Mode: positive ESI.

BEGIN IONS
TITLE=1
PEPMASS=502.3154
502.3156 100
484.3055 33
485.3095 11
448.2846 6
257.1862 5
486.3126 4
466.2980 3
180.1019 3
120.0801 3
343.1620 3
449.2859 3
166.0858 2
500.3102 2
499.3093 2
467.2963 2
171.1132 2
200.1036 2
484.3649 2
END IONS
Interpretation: Ion formula probably C29H44NO6+. A better scan would help confirm this. Elutes at 5.6 min.

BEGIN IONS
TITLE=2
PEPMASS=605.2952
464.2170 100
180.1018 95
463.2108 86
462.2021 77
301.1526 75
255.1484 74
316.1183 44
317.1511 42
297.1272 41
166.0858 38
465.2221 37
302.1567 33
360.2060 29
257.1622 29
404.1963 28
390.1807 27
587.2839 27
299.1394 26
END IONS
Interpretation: Fragment formulas: 463.2108 C28H31O6+, 316.1183 C17H18NO5+, 297.1272 C22H17O+, 255.1484 C16H19N2O+, 180.1018 C10H14NO2+, 166.0858 C9H12NO2+. C33H41N4O7+; most likely C33H40N4O7 as [M+H]+. No structure assigned. Elutes at 5.7 min.
Ranked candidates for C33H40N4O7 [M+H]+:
- C=CC1=C(C)C(Cc2[nH]c(Cc3[nH]c(C=C4NC(=O)C(C)C4C=CO)c(C)c3CCC(=O)O)c(CCC(=O)O)c2C)NC1=O 0.06
- Phycoviolobilin, CCC1=C(C)C(=CC2=NC(=Cc3[nH]c(CC4NC(=O)C(C)=C4C(C)O)c(C)c3CCC(=O)O)C(CCC(=O)O)=C2C)NC1=O 0.06
- not listed 0.88

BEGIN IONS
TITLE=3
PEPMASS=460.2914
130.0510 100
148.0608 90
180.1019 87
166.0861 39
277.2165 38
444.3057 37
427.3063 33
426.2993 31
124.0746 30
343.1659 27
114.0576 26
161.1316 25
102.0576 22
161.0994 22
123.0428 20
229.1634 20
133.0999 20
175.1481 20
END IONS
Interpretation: Ion formula probably C23H42NO8+. A better scan would help confirm this. Elutes at 5.7 min.

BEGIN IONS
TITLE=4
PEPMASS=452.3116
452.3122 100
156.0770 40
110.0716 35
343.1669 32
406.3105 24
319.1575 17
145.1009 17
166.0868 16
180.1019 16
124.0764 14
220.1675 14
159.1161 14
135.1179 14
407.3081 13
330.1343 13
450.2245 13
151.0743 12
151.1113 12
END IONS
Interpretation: C24H42N3O5+; most likely C24H41N3O5 as [M+H]+. No structure assigned. A better scan would help confirm this. Elutes at 5.8 min.

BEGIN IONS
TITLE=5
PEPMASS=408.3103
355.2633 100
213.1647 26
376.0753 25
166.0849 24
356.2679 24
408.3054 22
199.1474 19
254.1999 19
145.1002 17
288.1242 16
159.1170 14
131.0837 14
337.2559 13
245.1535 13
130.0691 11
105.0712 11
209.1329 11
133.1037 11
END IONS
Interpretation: Fragments: 355.2633 C24H35O2+, 213.1647 C16H21+, 166.0849 C9H12NO2+. Ion formula probably C24H42NO4+. Class: Steroids and steroid derivatives. Elutes at 5.8 min.

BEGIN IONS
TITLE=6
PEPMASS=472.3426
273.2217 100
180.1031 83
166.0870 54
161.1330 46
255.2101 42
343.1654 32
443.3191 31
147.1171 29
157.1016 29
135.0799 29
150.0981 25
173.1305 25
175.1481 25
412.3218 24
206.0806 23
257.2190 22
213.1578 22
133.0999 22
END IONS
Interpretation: Ion formula probably C29H46NO4+. A better scan would help confirm this. Elutes at 5.9 min.

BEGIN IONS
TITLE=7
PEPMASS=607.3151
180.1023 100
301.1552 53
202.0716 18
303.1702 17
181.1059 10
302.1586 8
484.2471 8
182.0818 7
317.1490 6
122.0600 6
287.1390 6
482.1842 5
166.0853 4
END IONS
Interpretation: Fragment formulas: 317.1490 C17H21N2O4+, 202.0716 C8H12NO5+, 182.0818 C9H12NO3+, 180.1023 C10H14NO2+. C33H43N4O7+; most likely C33H42N4O7 as [M+H]+. No structure assigned. Elutes at 5.9 min.

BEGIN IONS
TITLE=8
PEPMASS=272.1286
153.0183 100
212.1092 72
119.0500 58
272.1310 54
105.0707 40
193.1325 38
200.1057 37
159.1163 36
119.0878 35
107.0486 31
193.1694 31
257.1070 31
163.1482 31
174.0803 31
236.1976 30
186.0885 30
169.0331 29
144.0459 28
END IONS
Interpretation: Ion formula probably C16H18NO3+. A better scan would help confirm this. Elutes at 5.9 min.

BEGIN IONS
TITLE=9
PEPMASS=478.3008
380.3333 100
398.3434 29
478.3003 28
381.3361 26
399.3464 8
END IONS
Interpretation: Assigned ions: 398.3434 C27H44NO+, 380.3333 C27H42N+. Ion formula probably C27H44NO4S+. Elutes at 5.9 min.

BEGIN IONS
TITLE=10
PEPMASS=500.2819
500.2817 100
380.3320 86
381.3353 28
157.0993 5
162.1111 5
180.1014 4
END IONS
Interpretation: Main product ions: 380.3320 C25H43NNa+, 180.1014 C10H14NO2+, 162.1111 C7H16NO3+. Ion formula probably C27H43NNaO4S+. Elutes at 5.9 min.
Ranked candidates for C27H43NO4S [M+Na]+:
- CC1CCC2C(C)C3C(CC4C5CC=C6CC(OS(=O)(=O)O)CCC6(C)C5CCC43C)N2C1 (in silico) 0.12
- not listed 0.88

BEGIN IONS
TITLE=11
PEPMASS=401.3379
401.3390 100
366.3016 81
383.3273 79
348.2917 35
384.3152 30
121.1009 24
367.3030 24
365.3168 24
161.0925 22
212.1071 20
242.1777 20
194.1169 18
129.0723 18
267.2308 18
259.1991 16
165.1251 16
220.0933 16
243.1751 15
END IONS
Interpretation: Ion formula probably C22H45N2O4+. A better scan would help confirm this. Elutes at 5.9 min.
Ranked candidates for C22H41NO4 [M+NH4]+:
- CCCCCCCCC=CCCCCCCCC(=O)NC(CO)C(=O)OC 0.16
- not listed 0.84

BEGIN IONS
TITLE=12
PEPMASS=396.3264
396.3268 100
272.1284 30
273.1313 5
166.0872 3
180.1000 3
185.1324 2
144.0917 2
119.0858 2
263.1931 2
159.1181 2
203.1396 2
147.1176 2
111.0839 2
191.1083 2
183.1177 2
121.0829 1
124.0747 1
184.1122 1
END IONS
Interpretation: Ion formula probably C27H42NO+. Another ion of the same compound would help confirm this. Elutes at 5.9 min.

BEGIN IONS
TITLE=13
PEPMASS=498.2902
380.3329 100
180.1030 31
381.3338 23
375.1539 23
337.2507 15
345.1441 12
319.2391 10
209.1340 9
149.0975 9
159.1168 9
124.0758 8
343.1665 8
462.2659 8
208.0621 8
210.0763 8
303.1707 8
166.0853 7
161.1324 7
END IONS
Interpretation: Fragments: 462.2659 C26H40NO4S+, 337.2507 C24H33O+, 319.2391 C24H31+, 210.0763 C10H12NO4+, 159.1168 C12H15+, 124.0758 C7H10NO+. Ion formula probably C26H44NO6S+. Much of the strong signal is not assigned to this ion. Elutes at 5.9 min.

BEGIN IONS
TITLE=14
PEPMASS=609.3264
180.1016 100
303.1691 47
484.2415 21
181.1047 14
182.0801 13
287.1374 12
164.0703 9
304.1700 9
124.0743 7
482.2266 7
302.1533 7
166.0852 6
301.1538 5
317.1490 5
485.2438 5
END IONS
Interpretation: Main product ions: 484.2415 C26H34N3O6+, 182.0801 C9H12NO3+, 180.1016 C10H14NO2+. C33H45N4O7+; most likely C33H44N4O7 as [M+H]+. No structure assigned. Elutes at 6.1 min.
Ranked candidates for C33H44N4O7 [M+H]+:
- CCC1=C(C)C(Cc2[nH]c(Cc3[nH]c(CC4NC(=O)C(C)=C4CCO)c(C)c3CCC(=O)O)c(CCC(=O)O)c2C)NC1=O 0.30
- CC=C1C(=O)NC(Cc2[nH]c(Cc3[nH]c(=CC4NC(=O)C(C)C4CC)c(=CO)c3CCC(=O)O)c(CCC(=O)O)c2C)C1C 0.04
- CCC1C(=O)NC(Cc2[nH]c(Cc3[nH]c(C=C4NC(=O)C(C)C4CC)c(C)c3CCC(=O)O)c(CCC(=O)O)c2C)C1=CO 0.04
- not listed 0.62

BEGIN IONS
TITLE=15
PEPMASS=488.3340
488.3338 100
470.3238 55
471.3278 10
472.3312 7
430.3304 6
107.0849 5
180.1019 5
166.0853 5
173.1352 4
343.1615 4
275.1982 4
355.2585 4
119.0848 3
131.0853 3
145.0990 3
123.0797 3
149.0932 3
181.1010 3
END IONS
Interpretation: Ion formula probably C29H46NO5+. A better scan would help confirm this. Elutes at 6.1 min.

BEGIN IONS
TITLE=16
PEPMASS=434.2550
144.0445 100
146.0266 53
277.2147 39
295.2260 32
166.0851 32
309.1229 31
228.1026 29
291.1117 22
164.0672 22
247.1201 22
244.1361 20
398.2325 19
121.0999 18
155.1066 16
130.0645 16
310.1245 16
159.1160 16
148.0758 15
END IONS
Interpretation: Fragments: 398.2325 C24H32NO4+, 295.2260 C18H31O3+, 277.2147 C18H29O2+, 228.1026 C14H14NO2+, 166.0851 C9H12NO2+, 144.0445 C9H6NO+. Ion formula probably C24H36NO6+. Elutes at 6.1 min.

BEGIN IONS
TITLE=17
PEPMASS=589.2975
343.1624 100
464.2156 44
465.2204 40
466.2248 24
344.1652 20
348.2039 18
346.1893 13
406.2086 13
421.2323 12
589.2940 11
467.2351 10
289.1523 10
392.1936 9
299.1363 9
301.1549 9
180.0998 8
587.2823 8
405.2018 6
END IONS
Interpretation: C33H41N4O6+; most likely C33H40N4O6 as [M+H]+. No structure assigned. A better scan would help confirm this. Elutes at 6.2 min.
Ranked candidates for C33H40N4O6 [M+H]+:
- C=CC1=C(C)C(CC2=NC(=Cc3[nH]c(CC4NC(=O)C(C)=C4CC)c(C)c3CCC(=O)O)C(CCC(=O)O)=C2C)NC1=O 0.30
- C=CC1=C(C)C(=O)NC1CC1=NC(=Cc2[nH]c(CC3NC(=O)C(CC)=C3C)c(C)c2CCC(=O)O)C(CCC(=O)O)=C1C 0.05
- not listed 0.65

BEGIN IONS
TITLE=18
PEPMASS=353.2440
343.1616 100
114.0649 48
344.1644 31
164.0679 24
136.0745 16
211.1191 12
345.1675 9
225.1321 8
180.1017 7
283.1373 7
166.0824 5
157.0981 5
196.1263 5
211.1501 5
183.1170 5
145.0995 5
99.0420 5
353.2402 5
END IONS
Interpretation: Ion formula probably C24H33O2+. Possibly formed in the source. Much of the strong signal is not assigned to this ion. Elutes at 6.2 min.

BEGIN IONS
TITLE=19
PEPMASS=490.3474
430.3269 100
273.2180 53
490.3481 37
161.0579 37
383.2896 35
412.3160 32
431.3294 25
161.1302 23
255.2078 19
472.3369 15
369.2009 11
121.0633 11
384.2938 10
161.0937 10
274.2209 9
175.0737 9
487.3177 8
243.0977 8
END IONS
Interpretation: Ion formula probably C29H48NO5+. A better scan would help confirm this. Elutes at 6.2 min.

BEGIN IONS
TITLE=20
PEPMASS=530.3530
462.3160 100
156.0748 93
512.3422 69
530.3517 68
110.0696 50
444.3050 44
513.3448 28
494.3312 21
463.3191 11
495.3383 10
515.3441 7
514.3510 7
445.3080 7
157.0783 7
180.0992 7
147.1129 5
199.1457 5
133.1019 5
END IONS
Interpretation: Ion formula probably C30H48N3O5+. A better scan would help confirm this. Elutes at 6.2 min.
Ranked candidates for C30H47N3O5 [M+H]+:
- His-CDCA, CC(CCC(=O)NC(Cc1cnc[nH]1)C(=O)O)C1CCC2C3C(O)CC4CC(O)CCC4(C)C3CCC12C 0.08
- His-DCA, CC(CCC(=O)NC(Cc1cnc[nH]1)C(=O)O)C1CCC2C3CCC4CC(O)CCC4(C)C3CC(O)C12C 0.05
- not listed 0.87

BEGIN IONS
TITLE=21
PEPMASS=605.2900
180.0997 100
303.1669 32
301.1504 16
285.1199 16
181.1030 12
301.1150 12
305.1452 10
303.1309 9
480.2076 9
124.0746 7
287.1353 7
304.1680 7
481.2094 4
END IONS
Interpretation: Fragments: 480.2076 C26H30N3O6+, 305.1452 C11H21N4O6+, 301.1504 C12H21N4O5+, 124.0746 C7H10NO+. C33H41N4O7+; most likely C33H40N4O7 as [M+H]+. No structure assigned. Class: Tetrapyrroles and derivatives. Elutes at 6.2 min.

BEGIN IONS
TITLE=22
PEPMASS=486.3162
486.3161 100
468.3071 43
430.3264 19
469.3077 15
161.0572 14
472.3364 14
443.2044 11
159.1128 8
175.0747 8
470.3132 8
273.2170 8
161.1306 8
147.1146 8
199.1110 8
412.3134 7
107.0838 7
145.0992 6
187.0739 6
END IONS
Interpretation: Ion formula probably C29H44NO5+. A better scan would help confirm this. Elutes at 6.2 min.

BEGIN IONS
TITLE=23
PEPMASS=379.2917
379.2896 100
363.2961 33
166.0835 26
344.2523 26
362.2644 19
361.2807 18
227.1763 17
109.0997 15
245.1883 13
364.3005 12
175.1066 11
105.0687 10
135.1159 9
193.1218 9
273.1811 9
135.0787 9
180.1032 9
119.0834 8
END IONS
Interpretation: Losses from the precursor: NH3 to 362.2644, H2O to 361.2807, H2O + NH3 to 344.2523. Elutes at 6.3 min.

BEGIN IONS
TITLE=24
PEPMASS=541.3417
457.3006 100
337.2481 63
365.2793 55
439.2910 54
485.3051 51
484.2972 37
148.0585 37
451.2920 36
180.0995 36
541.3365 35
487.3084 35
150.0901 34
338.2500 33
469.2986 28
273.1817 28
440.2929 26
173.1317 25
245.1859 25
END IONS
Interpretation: Candidate ion formulas, none certain: C35H45N2O3+, score 0.16. Losses from the precursor: 3 H2O to 487.3084. Elutes at 6.3 min.

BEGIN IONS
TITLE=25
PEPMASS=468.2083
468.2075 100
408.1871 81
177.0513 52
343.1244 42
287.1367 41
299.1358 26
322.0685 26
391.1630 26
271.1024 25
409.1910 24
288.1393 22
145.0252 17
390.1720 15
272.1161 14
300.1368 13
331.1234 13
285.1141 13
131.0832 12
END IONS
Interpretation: Ion formula probably C25H30N3O6+. A better scan would help confirm this. Elutes at 6.3 min.

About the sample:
The study covers: Homo sapiens, Rattus norvegicus
Instrument: maXis
Preparation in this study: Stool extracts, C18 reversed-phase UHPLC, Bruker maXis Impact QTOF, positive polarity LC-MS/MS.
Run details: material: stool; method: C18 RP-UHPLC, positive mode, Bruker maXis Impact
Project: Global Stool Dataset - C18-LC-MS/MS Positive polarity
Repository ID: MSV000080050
